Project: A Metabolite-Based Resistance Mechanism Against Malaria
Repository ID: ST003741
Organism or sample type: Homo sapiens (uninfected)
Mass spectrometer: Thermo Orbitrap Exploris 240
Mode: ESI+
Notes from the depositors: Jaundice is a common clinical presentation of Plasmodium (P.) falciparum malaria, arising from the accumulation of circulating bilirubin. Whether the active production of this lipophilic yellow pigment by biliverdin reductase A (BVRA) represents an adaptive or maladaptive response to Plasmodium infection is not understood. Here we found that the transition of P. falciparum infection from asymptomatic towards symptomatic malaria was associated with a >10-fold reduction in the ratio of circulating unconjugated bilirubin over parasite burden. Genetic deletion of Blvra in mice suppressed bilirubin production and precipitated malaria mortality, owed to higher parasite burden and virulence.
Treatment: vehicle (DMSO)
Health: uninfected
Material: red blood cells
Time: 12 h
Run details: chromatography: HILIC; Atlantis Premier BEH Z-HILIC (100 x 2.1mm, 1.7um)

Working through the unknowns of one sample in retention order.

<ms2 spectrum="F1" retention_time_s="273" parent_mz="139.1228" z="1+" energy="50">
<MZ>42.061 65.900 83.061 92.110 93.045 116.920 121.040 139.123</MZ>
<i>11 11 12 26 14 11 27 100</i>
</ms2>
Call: Neutral losses: C4H8 to 83.061. Tentative composition C8H15N2+. The spectrum may be mixed.

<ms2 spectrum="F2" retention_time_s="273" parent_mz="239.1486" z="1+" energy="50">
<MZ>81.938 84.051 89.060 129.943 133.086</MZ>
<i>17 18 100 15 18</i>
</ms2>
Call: Tentatively pentaethylene glycol, OCCOCCOCCOCCOCCO (C10H22O6, [M+H]+). Class: Organooxygen compounds.
Structure candidates for C10H22O6 [M+H]+, most likely first: pentaethylene glycol, OCCOCCOCCOCCOCCO 0.59 | other 0.41

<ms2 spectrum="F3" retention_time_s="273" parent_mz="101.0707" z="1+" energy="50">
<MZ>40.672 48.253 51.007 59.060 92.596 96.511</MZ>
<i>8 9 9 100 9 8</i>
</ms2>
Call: Neutral losses: C2H2O to 59.060. The ion is C4H9N2O+. This scan alone may not settle the call.

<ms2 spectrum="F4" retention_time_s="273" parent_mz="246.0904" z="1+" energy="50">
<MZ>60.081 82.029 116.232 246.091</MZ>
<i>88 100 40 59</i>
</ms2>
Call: The ion is C9H16N3O3S+. Class: Carboxylic acids and derivatives. This scan alone may not settle the call.
Structure candidates for C9H15N3O3S [M+H]+, most likely first: C[N+](C)(C)C(CC1NC(=S)NC1=O)C(=O)[O-] (in silico) 0.07 | C[N+](C)(C)C(C(=O)[O-])C(O)c1c[nH]c(=S)[nH]1 0.05 | other 0.88

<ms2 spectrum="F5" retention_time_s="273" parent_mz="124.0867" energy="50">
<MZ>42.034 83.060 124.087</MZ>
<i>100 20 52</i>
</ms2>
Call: Likely formula C6H9N3 ([M+H]+, ion C6H10N3+).
Structure candidates for C6H9N3 [M+H]+, most likely first: 2,4,6-trimethyl-1,3,5-triazine, Cc1nc(C)nc(C)n1 0.19 | other 0.81

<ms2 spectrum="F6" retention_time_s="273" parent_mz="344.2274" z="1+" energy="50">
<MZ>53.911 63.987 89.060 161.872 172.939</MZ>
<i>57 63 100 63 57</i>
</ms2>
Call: Tentatively heptaethylene glycol, OCCOCCOCCOCCOCCOCCOCCO (C14H30O8, [M+NH4]+). Some main peaks are unassigned, so the spectrum may be mixed.

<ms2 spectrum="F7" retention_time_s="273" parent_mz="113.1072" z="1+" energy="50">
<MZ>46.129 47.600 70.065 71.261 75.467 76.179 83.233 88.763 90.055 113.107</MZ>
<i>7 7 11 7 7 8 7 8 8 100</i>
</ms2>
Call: The ion is C6H13N2+. This scan alone may not settle the call.

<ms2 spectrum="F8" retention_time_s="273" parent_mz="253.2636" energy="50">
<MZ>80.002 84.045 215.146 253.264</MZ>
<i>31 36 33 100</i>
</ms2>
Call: The ion is C16H33N2+. This scan alone may not settle the call.
